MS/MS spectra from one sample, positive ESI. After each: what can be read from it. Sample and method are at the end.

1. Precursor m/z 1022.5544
85.029;23 <C4H5O2+>,
97.029;7 <C5H5O2+>,
105.019;28 <C3H5O4+>,
109.029;9 <C6H5O2+>,
113.096;36 <C7H13O+>,
127.039;30 <C6H7O3+>,
145.049;16 <C6H9O4+>,
231.050;20 <C9H11O7+>,
249.060;10 <C9H13O8+>,
253.195;17 <C19H25+>,
255.210;19 <C19H27+>,
379.334;10,
397.346;100 <C28H45O+>,
559.397;8
-> C49H84NO21+; most likely C49H80O21 as [M+NH4]+. No structure assigned. Likely class: Steroids and steroid derivatives. Estimated probability 0.85. RT = 5.7 min

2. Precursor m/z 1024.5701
85.029;62 <C4H5O2+>,
87.008;17 <C3H3O3+>,
97.029;14 <C5H5O2+>,
105.019;96 <C3H5O4+>,
109.029;17 <C6H5O2+>,
113.096;10 <C7H13O+>,
127.039;87 <C6H7O3+>,
145.050;42 <C6H9O4+>,
213.039;12 <C9H9O6+>,
231.050;59 <C9H11O7+>,
249.061;23 <C9H13O8+>,
257.226;15 <C19H29+>,
399.362;100 <C28H47O+>,
647.413;18 <C37H59O9+>
-> C49H86NO21+; most likely C49H82O21 as [M+NH4]+. No structure assigned. Estimated probability 0.74. RT = 5.8 min

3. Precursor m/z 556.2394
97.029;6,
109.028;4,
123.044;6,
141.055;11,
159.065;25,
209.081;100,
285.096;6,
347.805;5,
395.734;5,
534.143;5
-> Formula candidates: C26H38NO12+ (81% of fragment height). Top candidate: [M+NH4]+ of C26H34O12. Assuming C26H38NO12+: assigned ions: 285.096 C13H17O7+, 209.081 C11H13O4+, 159.065 C7H11O4+, 141.055 C7H9O3+, 123.044 C7H7O2+, 109.028 C6H5O2+, 97.029 C5H5O2+. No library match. RT = 6.3 min

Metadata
Species: Haworthia cooperi
Mass spectrometer: Orbitrap Fusion
Run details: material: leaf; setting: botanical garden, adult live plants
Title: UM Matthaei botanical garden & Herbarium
Keywords: Plant peptides
Repository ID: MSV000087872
